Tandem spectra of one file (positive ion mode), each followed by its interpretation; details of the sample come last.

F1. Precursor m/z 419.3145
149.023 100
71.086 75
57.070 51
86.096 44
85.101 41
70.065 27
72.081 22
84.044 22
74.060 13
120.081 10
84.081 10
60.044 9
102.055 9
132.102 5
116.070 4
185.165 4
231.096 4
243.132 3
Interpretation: Low-mass fragments fit 132.102 C6H14NO2+, 120.081 C8H10N+, 102.055 C4H8NO2+, 86.096 C5H12N+, 85.101 C6H13+, 84.081 C5H10N+, 84.044 C4H6NO+, 74.060 C3H8NO+, 72.081 C4H10N+, 71.086 C5H11+, 70.065 C4H8N+, 60.044 C2H6NO+, 57.070 C4H9+. Eluted at 1.1 min.

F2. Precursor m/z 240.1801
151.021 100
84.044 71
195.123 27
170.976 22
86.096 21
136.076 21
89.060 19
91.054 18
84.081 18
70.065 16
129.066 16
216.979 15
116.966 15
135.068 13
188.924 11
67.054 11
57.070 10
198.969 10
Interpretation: Ion formula probably C10H26NO5+. This spectrum alone may not be enough to confirm it. Eluted at 1.2 min.

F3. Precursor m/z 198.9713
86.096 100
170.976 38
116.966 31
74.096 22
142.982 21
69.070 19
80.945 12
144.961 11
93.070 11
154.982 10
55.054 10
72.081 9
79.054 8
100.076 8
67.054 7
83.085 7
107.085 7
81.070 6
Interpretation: Mass differences fit CO to 170.976, CO2 to 154.982. Eluted at 1.2 min.

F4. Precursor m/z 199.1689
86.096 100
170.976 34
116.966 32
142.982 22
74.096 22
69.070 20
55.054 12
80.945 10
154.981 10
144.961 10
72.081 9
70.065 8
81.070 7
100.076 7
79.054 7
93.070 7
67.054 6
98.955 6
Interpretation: Low-mass fragments fit 81.070 C6H9+, 69.070 C5H9+, 67.054 C5H7+, 55.054 C4H7+. Eluted at 1.2 min.

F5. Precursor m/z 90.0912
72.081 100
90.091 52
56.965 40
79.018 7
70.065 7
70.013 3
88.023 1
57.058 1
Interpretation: [M+H]+ of C4H11NO; a weak lead is Dimethylethanolamine, CN(C)CCO or something close to it. Likely class: Organonitrogen compounds. Estimated probability 0.51. Eluted at 1.2 min.
Structure candidates for C4H11NO [M+H]+, most likely first: Dimethylethanolamine, CN(C)CCO 0.49; none of these 0.51
Annotated peaks: 72.081: C4H10N+ (loss of H2O); 90.091: precursor

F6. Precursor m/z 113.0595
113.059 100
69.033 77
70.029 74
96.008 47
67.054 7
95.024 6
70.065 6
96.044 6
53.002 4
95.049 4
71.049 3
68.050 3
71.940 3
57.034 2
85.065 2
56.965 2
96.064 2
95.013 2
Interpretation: Likely formula C6H8O2 ([M+H]+, ion C6H9O2+). Eluted at 1.2 min.

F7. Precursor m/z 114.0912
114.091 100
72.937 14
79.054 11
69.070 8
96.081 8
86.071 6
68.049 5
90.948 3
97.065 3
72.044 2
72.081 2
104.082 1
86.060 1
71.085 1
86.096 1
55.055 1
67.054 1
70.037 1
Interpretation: [M+H]+ of C6H11NO; best candidate, uncertain: Caprolactam, OC1=NCCCCC1. Estimated probability 0.53. Eluted at 1.2 min.
Structure candidates, most likely first: Caprolactam, OC1=NCCCCC1 as [M+H]+ 0.53; Aminocaproic acid, NCCCCCC(=O)O as [M+H-H2O]+ 0.04; none of these 0.43
Annotated peaks: 55.055: C4H7+ (loss of C2H5NO); 67.054: C5H7+ (loss of CH5NO); 68.049: C4H6N+ (loss of C2H6O); 69.070: C5H9+ (loss of CH3NO); 71.085: C5H11+ (loss of HNCO); 72.044: C3H6NO+ (loss of C3H6); 72.081: C4H10N+ (loss of C2H2O); 79.054: C6H7+ (loss of H2O + NH3); 86.060: C4H8NO+ (loss of C2H4); 86.096: C5H12N+ (loss of CO); 96.081: C6H10N+ (loss of H2O); 97.065: C6H9O+ (loss of NH3); 114.091: precursor

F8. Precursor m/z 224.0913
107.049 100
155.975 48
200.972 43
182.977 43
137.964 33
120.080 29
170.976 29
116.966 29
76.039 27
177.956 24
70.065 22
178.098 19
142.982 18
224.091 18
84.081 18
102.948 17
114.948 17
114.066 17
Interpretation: [M+H]+ of C11H13NO4; best candidate, uncertain: 2-[3-(4-hydroxyphenyl)propanoylamino]acetic acid, O=C(O)CNC(=O)CCc1ccc(O)cc1. Some main peaks are unassigned, so the spectrum may be mixed. Eluted at 1.2 min.

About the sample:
Organism or sample type: Mus musculus
Acquired on: Q Exactive
Health: uninfected
Material: stomach tissue
Stomach position: right
Method: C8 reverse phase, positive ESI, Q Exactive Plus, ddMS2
Time: 12 days
Title: Mice GIMap Stomach Positive
Accession: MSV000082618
